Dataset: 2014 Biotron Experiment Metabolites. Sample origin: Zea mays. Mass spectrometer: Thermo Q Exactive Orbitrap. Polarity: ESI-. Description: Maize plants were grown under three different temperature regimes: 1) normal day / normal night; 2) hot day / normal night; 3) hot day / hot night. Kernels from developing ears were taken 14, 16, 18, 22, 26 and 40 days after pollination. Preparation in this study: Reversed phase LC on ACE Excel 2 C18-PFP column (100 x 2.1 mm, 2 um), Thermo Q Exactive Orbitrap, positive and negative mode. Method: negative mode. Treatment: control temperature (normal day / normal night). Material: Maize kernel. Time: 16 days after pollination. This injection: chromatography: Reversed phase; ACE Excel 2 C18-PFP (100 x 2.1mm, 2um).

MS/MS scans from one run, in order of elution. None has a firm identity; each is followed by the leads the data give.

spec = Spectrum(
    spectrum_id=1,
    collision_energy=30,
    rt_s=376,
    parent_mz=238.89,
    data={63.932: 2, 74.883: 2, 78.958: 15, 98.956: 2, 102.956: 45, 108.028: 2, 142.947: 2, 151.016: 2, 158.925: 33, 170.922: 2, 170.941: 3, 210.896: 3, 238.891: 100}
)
Reads as inorganic or metal-containing ion.

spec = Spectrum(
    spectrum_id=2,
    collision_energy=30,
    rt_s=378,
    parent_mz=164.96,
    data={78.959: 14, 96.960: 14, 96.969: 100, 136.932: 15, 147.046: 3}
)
Reads as inorganic or metal-containing ion.

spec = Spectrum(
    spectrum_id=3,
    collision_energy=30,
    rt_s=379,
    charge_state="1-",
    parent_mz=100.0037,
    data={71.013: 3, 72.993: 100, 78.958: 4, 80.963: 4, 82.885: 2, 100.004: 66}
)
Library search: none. Formula: undetermined. Small ions: 72.993 C2HO3-.

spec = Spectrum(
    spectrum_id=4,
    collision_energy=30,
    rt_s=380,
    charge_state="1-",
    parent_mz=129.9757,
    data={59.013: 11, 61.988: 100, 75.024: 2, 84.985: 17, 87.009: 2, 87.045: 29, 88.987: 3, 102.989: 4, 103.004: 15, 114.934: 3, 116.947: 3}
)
Reads as inorganic or metal-containing ion.

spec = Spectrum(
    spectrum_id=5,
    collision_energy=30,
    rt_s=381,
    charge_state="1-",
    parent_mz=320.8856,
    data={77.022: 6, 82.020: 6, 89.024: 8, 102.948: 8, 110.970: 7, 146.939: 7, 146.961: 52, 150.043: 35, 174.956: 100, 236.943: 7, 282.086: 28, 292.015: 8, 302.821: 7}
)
Reads as inorganic or metal-containing ion.

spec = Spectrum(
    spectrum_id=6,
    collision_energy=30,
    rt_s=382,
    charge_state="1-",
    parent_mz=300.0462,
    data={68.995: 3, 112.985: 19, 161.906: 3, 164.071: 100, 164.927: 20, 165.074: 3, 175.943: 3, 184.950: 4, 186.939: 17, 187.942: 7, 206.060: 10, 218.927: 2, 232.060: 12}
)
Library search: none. Formula: undetermined.

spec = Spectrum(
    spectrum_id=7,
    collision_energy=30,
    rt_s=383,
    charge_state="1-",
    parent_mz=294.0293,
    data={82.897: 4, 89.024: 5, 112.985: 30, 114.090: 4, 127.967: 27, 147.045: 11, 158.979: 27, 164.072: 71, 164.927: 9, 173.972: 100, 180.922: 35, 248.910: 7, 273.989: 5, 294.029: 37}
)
Reads as inorganic or metal-containing ion.

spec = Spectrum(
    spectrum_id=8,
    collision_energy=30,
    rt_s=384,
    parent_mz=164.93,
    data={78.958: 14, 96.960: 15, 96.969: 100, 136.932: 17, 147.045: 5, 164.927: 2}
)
Reads as inorganic or metal-containing ion.

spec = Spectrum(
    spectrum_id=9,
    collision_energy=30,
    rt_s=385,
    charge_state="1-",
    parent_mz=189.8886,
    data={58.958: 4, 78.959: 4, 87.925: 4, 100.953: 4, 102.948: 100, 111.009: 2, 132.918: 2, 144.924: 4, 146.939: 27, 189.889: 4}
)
Reads as inorganic or metal-containing ion.

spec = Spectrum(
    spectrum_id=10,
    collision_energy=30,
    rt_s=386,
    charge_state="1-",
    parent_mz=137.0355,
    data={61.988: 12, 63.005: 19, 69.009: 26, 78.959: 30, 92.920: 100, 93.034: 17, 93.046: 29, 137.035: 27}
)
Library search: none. Formula: undetermined. Small ions: 93.046 C5H5N2-, 93.034 C6H5O-. Possible markers: 93.034 (phenolate). The spectrum may be mixed.

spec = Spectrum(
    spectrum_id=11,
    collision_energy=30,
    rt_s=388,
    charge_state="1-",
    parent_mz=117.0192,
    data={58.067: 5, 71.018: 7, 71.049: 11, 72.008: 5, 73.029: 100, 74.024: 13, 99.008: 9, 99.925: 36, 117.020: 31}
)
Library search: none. Formula: undetermined. Small ions: 99.008 C4H3O3-, 73.029 C3H5O2-. The spectrum may be mixed.

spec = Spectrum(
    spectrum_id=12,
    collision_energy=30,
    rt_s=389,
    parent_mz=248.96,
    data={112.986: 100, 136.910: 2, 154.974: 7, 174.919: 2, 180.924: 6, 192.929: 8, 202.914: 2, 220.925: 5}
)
Reads as inorganic or metal-containing ion.

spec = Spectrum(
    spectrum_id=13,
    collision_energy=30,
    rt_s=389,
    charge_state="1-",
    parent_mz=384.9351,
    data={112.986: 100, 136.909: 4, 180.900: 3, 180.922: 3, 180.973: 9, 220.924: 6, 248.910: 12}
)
Reads as salt cluster ion (C6O6F9Na2-).

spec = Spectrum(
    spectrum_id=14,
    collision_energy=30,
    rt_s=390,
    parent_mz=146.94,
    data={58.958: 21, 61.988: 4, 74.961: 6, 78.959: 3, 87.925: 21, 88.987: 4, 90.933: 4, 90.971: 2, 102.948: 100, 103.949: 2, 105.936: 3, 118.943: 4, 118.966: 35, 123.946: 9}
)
Reads as inorganic or metal-containing ion.

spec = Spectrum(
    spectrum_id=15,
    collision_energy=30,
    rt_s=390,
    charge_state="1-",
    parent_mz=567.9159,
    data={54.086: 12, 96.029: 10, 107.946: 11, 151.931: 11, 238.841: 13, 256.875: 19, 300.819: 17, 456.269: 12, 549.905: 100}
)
Reads as inorganic or metal-containing ion.

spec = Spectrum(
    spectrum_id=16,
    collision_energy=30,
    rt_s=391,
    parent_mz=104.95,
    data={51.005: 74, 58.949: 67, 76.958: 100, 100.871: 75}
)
Reads as inorganic or metal-containing ion.
